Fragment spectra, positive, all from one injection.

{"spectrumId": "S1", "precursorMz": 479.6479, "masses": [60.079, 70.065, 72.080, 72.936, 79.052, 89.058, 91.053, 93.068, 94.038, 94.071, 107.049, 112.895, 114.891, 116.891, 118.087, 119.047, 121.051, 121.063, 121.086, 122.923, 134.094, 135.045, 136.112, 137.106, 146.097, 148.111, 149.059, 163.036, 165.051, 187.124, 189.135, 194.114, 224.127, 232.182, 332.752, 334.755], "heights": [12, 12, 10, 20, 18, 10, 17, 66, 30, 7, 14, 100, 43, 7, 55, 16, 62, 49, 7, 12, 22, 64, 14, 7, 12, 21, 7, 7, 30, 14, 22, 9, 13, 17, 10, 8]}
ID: Small ions: 136.112 C9H14N+, 121.086 C5H13O3+, 121.051 C5H5N4+, 118.087 C5H12NO2+, 107.049 C7H7O+, 70.065 C4H8N+. No formula scored well. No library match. Observed at 0.1 min.

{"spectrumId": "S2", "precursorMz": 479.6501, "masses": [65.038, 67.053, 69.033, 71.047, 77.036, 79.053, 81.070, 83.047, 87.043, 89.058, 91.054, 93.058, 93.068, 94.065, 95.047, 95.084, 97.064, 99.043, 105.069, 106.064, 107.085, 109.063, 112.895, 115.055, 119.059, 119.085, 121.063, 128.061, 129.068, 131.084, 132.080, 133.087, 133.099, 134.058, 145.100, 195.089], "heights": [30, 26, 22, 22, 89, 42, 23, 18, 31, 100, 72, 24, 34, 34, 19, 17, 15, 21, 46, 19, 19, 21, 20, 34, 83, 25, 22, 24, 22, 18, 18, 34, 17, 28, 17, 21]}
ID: Small ions: 107.085 C8H11+, 94.065 C6H8N+, 81.070 C6H9+. No formula scored well. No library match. Observed at 4.4 min.

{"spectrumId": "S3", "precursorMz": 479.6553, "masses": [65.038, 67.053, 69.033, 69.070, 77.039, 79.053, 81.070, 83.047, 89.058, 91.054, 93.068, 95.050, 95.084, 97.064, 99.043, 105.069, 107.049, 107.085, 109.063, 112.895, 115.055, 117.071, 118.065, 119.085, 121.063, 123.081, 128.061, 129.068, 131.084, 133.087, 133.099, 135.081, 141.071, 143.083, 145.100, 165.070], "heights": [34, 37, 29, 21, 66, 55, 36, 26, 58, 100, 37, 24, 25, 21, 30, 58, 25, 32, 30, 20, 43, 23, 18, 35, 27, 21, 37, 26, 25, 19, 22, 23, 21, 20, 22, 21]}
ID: Small ions: 123.081 C8H11O+, 107.085 C8H11+, 107.049 C7H7O+, 81.070 C6H9+, 69.070 C5H9+. No formula scored well. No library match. Observed at 4.8 min.

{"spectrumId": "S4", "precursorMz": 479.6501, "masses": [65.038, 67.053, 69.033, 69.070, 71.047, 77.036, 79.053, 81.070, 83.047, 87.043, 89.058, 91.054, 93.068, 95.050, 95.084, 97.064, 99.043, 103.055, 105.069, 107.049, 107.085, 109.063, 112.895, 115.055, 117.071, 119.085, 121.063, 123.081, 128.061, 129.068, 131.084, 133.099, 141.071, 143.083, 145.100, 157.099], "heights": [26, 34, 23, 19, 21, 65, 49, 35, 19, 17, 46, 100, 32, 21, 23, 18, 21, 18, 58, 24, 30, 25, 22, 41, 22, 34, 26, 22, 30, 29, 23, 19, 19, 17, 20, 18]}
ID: Small ions: 123.081 C8H11O+, 107.085 C8H11+, 107.049 C7H7O+, 103.055 C8H7+, 81.070 C6H9+, 69.070 C5H9+. No formula scored well. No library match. Observed at 4.8 min.

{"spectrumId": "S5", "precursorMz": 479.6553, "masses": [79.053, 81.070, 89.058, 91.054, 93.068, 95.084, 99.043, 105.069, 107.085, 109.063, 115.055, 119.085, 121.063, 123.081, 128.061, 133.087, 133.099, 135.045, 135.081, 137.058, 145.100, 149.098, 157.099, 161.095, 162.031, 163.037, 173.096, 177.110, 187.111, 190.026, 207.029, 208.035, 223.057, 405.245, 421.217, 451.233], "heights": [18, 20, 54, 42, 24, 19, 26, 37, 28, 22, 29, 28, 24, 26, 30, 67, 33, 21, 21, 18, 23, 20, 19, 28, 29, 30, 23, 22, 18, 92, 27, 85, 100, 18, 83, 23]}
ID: Small ions: 123.081 C8H11O+, 107.085 C8H11+, 81.070 C6H9+. No formula scored well. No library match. Observed at 5.1 min.

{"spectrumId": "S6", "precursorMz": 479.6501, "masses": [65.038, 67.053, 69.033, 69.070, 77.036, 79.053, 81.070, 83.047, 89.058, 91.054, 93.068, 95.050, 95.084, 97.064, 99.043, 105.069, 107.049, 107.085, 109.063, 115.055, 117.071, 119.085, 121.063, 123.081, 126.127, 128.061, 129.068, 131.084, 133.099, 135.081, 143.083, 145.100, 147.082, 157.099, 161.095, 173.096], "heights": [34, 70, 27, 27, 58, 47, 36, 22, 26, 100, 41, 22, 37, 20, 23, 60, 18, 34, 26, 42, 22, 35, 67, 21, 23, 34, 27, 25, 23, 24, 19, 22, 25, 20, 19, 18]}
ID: Small ions: 123.081 C8H11O+, 107.085 C8H11+, 107.049 C7H7O+, 81.070 C6H9+, 69.070 C5H9+. No formula scored well. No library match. Observed at 5.4 min.

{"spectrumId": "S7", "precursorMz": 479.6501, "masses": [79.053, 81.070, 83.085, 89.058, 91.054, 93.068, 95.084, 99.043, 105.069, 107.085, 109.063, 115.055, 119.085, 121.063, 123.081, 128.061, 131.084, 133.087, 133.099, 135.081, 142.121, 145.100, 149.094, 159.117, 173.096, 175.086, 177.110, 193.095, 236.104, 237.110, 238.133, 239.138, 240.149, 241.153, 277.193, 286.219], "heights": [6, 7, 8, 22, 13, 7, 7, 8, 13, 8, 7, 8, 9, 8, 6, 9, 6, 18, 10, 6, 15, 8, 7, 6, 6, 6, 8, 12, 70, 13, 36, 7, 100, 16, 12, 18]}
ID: Small ions: 159.117 C12H15+, 123.081 C8H11O+, 107.085 C8H11+, 81.070 C6H9+. No formula scored well. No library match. Observed at 5.7 min.

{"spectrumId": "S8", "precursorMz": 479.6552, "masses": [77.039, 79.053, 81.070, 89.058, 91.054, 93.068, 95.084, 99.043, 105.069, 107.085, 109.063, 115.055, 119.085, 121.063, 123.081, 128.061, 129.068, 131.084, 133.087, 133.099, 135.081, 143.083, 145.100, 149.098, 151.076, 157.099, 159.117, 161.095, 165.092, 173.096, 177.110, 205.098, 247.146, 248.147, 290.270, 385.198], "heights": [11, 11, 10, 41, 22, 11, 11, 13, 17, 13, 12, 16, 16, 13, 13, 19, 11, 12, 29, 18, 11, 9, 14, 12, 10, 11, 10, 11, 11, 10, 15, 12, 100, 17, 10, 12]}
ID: Small ions: 159.117 C12H15+, 123.081 C8H11O+, 107.085 C8H11+, 81.070 C6H9+. No formula scored well. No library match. Observed at 5.9 min.

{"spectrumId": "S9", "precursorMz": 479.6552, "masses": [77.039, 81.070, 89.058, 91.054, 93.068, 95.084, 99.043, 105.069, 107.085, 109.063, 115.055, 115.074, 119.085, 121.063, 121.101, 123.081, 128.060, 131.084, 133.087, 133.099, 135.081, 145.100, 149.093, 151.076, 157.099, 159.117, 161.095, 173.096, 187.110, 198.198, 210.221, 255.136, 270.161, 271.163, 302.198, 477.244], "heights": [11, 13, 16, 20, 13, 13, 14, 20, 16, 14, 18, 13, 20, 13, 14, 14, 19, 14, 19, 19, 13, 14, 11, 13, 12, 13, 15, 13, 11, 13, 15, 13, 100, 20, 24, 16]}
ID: Small ions: 159.117 C12H15+, 123.081 C8H11O+, 121.101 C9H13+, 107.085 C8H11+, 81.070 C6H9+. No formula scored well. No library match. Observed at 6.6 min.

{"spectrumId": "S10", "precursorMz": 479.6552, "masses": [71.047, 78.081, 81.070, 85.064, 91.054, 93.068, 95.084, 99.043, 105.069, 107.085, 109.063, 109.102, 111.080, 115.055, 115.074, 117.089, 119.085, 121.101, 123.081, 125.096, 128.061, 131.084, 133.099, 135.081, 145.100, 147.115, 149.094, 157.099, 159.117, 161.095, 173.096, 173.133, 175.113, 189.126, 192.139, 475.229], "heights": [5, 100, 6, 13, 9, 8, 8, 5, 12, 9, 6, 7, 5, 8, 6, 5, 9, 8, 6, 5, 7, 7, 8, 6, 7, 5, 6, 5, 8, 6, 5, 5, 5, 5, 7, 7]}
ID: Small ions: 159.117 C12H15+, 123.081 C8H11O+, 121.101 C9H13+, 107.085 C8H11+, 81.070 C6H9+. No formula scored well. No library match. Observed at 8.4 min.

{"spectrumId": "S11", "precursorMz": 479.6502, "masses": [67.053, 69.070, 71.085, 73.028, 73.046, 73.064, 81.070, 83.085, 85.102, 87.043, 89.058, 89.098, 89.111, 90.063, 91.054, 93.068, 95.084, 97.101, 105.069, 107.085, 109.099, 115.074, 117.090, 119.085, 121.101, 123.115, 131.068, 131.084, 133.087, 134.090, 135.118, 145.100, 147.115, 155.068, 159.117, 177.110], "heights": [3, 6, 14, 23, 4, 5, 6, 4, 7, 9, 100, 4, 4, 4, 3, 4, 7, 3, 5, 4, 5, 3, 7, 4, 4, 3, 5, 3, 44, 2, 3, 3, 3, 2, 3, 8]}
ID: Small ions: 81.070 C6H9+, 73.028 C3H5O2+, 69.070 C5H9+. No formula scored well. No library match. Observed at 12.0 min.

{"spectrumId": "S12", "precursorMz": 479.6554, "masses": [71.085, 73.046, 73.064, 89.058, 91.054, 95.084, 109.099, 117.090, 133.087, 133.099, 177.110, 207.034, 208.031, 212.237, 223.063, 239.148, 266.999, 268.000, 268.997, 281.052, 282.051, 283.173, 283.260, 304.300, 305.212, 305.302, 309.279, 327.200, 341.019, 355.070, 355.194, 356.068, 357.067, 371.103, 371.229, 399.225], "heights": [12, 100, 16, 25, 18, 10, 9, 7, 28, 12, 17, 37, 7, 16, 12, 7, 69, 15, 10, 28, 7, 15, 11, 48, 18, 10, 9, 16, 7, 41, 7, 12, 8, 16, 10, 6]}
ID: No formula scored well. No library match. Observed at 12.1 min.

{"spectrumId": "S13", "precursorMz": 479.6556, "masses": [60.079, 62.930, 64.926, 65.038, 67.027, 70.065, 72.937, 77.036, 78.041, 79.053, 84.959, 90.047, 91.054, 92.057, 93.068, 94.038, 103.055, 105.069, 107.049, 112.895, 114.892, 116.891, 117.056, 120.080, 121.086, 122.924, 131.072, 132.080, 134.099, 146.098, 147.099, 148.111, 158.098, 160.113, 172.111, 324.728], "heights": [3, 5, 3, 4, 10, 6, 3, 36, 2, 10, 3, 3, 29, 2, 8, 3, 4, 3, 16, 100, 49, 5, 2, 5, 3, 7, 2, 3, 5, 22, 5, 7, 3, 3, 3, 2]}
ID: Small ions: 107.049 C7H7O+, 91.054 C7H7+, 70.065 C4H8N+. Commonly read as 91.054 (benzyl or tropylium), though other structures fit. No formula scored well. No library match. Observed at 13.9 min.

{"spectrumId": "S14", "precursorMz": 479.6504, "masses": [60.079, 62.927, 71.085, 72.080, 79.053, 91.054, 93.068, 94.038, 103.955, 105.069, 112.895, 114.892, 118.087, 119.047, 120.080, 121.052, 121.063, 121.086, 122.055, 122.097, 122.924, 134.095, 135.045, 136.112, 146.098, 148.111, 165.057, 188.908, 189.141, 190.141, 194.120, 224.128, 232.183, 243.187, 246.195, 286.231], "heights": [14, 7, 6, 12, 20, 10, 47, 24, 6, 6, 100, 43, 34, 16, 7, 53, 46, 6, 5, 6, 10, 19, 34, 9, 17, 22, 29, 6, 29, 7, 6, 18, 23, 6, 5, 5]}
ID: Small ions: 136.112 C9H14N+, 122.097 C8H12N+, 121.086 C5H13O3+, 91.054 C7H7+. No formula scored well. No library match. Observed at 14.1 min.

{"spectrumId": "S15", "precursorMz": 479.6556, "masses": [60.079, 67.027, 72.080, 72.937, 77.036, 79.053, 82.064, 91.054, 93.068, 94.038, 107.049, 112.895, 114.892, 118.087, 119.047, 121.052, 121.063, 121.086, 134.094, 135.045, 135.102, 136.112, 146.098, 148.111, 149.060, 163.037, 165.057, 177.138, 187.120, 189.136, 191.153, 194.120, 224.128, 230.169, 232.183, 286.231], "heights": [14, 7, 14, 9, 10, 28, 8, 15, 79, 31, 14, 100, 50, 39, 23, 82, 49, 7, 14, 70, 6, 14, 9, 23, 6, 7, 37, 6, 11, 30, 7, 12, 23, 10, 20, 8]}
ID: Small ions: 136.112 C9H14N+, 135.102 C6H15O3+, 121.086 C5H13O3+, 107.049 C7H7O+, 91.054 C7H7+. Commonly read as 91.054 (benzyl or tropylium), though other structures fit. No formula scored well. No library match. Observed at 15.0 min.

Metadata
Study organism: Water
This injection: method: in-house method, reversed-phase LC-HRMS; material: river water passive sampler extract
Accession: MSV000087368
